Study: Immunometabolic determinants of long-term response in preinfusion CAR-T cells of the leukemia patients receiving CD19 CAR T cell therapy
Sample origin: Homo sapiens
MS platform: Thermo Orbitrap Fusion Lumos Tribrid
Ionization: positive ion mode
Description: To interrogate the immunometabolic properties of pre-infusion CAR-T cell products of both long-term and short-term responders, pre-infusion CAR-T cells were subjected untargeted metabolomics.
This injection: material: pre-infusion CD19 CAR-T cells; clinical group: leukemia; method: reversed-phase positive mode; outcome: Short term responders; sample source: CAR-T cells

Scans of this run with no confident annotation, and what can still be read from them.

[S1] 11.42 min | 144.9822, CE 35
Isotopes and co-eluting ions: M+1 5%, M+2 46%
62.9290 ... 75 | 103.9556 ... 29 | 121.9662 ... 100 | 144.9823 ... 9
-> Likely inorganic or metal-containing ion. A better scan would help confirm this.

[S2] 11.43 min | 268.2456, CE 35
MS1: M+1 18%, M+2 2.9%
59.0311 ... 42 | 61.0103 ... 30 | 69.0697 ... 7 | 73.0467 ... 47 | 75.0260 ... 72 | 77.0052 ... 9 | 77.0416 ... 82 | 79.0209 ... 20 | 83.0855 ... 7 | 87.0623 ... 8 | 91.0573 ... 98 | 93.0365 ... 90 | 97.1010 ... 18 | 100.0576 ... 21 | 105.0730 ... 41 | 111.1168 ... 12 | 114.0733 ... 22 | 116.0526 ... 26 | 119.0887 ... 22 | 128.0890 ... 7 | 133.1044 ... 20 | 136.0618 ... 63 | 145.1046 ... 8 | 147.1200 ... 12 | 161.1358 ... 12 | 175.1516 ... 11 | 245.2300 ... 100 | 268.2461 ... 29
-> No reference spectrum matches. No confident formula.

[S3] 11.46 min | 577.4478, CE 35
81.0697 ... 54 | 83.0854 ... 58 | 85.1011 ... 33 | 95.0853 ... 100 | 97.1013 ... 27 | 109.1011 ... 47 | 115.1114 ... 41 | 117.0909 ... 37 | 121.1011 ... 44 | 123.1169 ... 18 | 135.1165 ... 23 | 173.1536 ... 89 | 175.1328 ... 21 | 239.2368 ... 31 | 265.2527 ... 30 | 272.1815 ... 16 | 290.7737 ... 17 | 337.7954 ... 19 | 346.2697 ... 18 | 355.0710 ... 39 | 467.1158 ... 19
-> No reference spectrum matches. No confident formula. Small ions: 173.1536 C10H21O2+, 95.0853 C7H11+, 83.0854 C6H11+. The spectrum may be mixed.

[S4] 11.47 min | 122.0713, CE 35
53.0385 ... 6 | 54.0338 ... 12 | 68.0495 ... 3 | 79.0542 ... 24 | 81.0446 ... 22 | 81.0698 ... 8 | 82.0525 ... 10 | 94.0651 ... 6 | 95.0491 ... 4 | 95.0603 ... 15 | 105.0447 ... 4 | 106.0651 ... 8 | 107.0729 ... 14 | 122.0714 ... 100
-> Fragment formulas: 95.0603 C5H7N2+, 81.0446 C4H5N2+, 54.0338 C3H4N+, 53.0385 C4H5+. Ion formula C6H8N3+; adduct and structure open. Likely class: Azoles. The spectrum may be mixed.

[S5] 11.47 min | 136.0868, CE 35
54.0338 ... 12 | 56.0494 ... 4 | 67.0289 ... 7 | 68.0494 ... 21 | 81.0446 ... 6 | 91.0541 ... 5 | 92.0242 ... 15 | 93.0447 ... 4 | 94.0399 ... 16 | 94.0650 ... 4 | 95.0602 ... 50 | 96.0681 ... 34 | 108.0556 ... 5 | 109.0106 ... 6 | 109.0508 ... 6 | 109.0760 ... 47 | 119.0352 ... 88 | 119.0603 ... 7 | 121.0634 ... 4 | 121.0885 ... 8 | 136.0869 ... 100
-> Peaks explained: 109.0760 C6H9N2+, 95.0602 C5H7N2+, 94.0399 C4H4N3+, 68.0494 C4H6N+. Ion formula C7H10N3+; adduct and structure open. The spectrum may be mixed.

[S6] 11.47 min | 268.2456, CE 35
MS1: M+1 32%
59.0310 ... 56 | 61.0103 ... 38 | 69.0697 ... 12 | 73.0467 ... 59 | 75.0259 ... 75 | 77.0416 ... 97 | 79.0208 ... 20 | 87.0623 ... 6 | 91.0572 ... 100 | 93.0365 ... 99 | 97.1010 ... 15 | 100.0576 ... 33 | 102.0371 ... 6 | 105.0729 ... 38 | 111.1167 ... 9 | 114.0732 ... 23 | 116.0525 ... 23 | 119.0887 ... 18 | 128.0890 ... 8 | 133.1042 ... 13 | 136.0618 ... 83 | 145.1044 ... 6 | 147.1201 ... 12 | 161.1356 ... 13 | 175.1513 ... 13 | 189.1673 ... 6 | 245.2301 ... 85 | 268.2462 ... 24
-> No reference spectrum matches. No confident formula.

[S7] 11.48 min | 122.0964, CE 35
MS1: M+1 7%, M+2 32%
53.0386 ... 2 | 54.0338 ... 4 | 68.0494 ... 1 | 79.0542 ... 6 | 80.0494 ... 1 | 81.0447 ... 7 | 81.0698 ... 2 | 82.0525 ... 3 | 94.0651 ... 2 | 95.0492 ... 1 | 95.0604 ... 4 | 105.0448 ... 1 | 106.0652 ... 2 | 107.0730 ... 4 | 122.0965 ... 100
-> Main product ions: 106.0652 C7H8N+, 81.0698 C6H9+, 79.0542 C6H7+, 54.0338 C3H4N+. Likely formula C8H11N ([M+H]+, ion C8H12N+). Likely class: Pyridines and derivatives.
Candidates for C8H11N [M+H]+, with the chance of each: 2,4,6-Trimethylpyridine, Cc1cc(C)nc(C)c1: 0.46; 2,3,6-trimethylpyridine, Cc1ccc(C)c(C)n1: 0.06; other: 0.48

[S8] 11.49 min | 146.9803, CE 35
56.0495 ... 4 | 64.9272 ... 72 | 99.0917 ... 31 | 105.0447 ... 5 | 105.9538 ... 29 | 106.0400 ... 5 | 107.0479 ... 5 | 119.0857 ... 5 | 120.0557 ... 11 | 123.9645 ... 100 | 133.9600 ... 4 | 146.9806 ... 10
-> Likely inorganic or metal-containing ion.
